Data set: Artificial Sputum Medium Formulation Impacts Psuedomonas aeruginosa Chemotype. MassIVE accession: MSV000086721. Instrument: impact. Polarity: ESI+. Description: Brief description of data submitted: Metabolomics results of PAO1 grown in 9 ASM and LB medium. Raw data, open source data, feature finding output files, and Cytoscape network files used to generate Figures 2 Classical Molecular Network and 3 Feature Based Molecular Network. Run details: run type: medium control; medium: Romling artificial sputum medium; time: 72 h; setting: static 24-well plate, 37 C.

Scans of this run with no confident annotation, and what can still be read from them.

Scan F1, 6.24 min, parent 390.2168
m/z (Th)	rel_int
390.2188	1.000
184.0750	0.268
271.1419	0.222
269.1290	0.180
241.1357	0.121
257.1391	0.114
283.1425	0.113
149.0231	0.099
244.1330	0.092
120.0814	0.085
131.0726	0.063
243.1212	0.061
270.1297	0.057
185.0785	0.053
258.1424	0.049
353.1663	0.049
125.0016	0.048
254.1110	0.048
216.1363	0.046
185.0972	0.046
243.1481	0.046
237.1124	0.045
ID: Small ions: 120.0814 C8H10N+.

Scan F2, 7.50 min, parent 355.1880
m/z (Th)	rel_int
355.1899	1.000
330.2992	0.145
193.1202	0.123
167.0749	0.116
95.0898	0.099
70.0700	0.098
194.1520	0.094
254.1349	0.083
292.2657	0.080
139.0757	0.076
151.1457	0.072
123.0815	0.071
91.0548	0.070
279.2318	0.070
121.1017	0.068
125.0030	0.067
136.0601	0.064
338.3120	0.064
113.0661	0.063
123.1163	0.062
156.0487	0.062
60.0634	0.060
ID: Tentative composition C20H28NaO4+.

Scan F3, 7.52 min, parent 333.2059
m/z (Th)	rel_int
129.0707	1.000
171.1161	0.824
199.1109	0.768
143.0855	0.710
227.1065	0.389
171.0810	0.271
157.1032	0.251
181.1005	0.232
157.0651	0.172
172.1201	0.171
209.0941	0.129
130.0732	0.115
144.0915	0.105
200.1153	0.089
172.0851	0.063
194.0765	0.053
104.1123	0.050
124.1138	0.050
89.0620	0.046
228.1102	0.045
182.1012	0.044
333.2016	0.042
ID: Small ions: 143.0855 C11H11+, 129.0707 C10H9+.

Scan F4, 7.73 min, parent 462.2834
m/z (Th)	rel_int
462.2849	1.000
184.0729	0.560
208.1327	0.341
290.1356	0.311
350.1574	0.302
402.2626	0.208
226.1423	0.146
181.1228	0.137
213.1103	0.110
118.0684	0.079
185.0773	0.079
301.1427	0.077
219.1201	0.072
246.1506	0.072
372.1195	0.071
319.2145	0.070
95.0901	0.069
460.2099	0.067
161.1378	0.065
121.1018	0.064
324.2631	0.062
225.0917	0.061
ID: Mass differences fit C2H4O2 to 402.2626. Small ions: 121.1018 C9H13+.

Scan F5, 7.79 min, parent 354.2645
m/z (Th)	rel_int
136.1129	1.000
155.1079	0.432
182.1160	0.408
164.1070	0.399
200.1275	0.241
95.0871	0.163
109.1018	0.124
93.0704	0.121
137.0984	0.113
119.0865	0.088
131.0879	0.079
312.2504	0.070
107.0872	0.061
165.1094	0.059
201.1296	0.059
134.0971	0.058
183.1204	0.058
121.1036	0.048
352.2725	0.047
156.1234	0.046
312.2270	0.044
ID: Small ions: 136.1129 C9H14N+, 134.0971 C9H12N+, 119.0865 C9H11+, 109.1018 C8H13+, 93.0704 C7H9+.

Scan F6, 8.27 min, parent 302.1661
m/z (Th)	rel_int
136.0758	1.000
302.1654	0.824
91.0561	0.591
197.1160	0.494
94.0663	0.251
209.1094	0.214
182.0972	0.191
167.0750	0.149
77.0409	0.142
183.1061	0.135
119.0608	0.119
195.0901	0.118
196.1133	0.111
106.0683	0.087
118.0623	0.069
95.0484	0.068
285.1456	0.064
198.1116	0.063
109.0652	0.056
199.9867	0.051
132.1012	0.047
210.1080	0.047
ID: Small ions: 119.0608 C7H7N2+.

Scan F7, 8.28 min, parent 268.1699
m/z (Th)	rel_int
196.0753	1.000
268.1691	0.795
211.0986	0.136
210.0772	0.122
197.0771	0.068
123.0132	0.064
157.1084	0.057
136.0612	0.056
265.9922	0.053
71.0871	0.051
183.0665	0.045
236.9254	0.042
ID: Tentative composition C18H22NO+. Another ion of the same compound would help confirm this.

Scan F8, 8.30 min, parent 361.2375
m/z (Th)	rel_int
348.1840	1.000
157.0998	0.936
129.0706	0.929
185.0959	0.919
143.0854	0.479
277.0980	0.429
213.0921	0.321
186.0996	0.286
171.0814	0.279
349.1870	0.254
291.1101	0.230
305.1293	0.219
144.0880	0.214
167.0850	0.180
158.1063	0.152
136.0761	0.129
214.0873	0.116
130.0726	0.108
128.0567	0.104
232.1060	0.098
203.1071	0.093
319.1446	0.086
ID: Ion formula C22H33O4+; adduct and structure open.

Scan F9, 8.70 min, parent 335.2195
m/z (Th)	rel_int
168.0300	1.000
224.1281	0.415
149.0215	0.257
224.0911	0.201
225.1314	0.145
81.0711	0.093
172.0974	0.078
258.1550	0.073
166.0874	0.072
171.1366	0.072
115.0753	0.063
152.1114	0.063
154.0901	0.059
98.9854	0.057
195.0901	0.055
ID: Ion formula C18H32NaO4+; adduct and structure open. Another ion of the same compound would help confirm this. Much of the strong signal is not assigned to this ion.

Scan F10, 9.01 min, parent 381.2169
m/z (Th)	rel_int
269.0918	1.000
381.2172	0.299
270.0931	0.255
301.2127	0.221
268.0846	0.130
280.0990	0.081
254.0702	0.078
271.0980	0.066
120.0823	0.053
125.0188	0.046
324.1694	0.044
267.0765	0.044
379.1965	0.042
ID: Tentative composition C23H29N2O3+.
Assigned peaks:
  267.0765 = C15H11N2O3+
  268.0846 = C15H12N2O3+•
  269.0918 = C15H13N2O3+
  280.0990 = C17H14NO3+
  381.2172 = C23H29N2O3+ (precursor)

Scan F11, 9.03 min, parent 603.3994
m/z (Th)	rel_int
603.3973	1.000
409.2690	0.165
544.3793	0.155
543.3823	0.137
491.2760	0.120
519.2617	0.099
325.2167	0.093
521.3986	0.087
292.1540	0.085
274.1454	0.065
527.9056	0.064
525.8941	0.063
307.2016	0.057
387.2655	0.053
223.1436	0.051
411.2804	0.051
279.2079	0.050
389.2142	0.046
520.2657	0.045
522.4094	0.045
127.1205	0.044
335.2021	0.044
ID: Formula candidates: C34H55N2O7+ (score 0.38, explains 61%). Mass differences fit C2H4O2 to 543.3823.

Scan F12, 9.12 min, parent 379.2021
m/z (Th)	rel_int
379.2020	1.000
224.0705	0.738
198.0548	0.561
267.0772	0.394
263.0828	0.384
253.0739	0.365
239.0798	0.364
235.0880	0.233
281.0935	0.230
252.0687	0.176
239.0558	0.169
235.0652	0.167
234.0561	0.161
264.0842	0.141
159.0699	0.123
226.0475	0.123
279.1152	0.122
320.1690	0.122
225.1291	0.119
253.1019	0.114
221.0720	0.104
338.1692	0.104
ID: Ion C23H27N2O3+, likely [M+H]+ of C23H26N2O3; structure open. This scan alone may not settle the call.
Assigned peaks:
  198.0548 = C12H8NO2+
  221.0720 = C14H9N2O+
  224.0705 = C14H10NO2+
  225.1291 = C16H17O+
  234.0561 = C15H8NO2+
  235.0880 = C15H11N2O+
  253.0739 = C15H11NO3+•
  253.1019 = C20H13+
  263.0828 = C16H11N2O2+
  267.0772 = C15H11N2O3+
  281.0935 = C16H13N2O3+
  379.2020 = C23H27N2O3+ (precursor)

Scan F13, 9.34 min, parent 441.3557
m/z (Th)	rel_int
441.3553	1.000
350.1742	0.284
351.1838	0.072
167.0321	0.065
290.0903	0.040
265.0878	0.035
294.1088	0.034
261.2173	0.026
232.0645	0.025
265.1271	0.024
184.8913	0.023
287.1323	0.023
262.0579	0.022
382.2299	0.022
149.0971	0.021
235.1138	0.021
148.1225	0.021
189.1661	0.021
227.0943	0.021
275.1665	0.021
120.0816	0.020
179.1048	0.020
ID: Small ions: 149.0971 C10H13O+, 120.0816 C8H10N+.

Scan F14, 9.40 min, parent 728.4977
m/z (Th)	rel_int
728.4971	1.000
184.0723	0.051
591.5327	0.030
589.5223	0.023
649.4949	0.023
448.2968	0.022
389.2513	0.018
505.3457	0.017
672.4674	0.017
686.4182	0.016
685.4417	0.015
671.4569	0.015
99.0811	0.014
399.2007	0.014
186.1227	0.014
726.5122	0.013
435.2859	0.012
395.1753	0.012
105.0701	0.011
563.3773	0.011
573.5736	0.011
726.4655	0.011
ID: Small ions: 105.0701 C8H9+, 99.0811 C6H11O+.

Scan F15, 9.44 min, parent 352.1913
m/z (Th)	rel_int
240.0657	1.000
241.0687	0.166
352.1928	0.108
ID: Formula candidates: C22H26NO3+ (score 0.77, explains 57%).

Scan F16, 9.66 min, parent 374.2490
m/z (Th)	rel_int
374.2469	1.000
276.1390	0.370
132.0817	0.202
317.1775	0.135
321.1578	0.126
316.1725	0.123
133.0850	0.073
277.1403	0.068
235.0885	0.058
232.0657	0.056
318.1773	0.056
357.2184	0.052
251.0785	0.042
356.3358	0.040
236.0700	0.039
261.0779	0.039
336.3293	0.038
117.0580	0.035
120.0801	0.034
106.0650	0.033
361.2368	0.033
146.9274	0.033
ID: Formula candidates: C26H32NO+ (score 0.26, explains 34%). Small ions: 132.0817 C9H10N+, 106.0650 C7H8N+.

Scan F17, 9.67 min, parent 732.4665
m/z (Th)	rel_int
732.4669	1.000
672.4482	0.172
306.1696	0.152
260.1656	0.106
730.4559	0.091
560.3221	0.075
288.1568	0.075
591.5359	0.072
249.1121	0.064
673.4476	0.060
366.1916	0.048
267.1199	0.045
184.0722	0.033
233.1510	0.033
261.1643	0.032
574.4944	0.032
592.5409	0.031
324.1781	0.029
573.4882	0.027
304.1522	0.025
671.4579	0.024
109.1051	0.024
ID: Mass differences fit C2H4O2 to 672.4482.

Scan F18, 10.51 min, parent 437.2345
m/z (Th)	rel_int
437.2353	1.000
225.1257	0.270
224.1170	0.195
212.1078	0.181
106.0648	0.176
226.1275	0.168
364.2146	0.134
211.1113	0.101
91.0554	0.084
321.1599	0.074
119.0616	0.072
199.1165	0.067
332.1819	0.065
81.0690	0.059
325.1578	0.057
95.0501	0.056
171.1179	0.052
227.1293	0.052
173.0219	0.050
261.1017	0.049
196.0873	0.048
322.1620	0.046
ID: Small ions: 171.1179 C13H15+, 106.0648 C7H8N+, 95.0501 C6H7O+.

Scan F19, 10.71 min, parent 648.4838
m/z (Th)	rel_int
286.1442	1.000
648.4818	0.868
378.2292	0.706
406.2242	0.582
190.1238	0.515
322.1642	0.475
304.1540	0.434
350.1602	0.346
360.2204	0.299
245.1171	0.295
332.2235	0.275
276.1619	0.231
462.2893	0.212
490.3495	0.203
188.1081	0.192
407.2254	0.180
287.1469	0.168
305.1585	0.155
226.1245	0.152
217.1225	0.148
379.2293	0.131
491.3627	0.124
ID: No confident match or formula.

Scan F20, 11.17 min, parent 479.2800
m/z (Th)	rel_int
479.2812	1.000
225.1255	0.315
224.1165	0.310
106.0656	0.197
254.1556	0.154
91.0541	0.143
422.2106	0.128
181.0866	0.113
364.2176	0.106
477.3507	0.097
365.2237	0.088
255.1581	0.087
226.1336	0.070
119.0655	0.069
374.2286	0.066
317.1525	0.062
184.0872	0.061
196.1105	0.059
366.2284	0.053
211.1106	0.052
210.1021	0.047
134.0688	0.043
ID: Tentative composition C31H35N4O+.

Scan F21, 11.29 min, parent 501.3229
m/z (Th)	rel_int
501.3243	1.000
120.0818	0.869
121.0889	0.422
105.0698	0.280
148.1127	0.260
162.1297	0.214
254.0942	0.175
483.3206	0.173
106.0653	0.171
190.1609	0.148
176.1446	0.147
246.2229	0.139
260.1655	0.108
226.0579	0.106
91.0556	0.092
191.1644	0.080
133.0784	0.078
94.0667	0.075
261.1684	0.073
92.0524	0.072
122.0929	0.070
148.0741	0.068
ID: Tentative composition C31H41N4O2+.
Assigned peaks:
  105.0698 = C8H9+
  106.0653 = C7H8N+
  120.0818 = C8H10N+
  121.0889 = C8H11N+•
  148.1127 = C10H14N+
  176.1446 = C12H18N+
  246.2229 = C17H28N+
  254.0942 = C14H12N3O2+
  260.1655 = C16H22NO2+
  501.3243 = C31H41N4O2+ (precursor)

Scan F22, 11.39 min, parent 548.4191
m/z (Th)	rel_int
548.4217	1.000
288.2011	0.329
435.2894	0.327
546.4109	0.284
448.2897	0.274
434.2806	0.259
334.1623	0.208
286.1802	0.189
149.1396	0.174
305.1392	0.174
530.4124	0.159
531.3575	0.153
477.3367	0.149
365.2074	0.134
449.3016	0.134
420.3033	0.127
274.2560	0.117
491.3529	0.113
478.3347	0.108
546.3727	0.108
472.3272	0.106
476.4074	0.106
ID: Mass differences fit H2O to 530.4124. Small ions: 149.1396 C5H17N4O+.

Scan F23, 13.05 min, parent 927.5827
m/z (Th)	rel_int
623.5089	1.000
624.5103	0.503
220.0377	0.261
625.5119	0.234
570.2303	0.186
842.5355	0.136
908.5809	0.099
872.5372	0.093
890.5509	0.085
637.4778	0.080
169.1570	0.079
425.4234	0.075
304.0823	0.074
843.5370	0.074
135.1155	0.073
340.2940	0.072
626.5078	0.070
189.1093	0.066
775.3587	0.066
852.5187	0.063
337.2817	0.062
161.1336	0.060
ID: Tentative composition C49H85NO13P+. What was isolated is the M+1 isotope of that ion.

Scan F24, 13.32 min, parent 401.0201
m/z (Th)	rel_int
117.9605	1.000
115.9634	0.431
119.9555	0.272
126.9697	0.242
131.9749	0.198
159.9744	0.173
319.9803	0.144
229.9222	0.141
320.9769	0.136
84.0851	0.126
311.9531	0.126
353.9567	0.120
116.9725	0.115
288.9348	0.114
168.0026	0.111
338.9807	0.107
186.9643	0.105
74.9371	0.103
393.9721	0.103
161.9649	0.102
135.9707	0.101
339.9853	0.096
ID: Reads as inorganic or metal-containing ion.
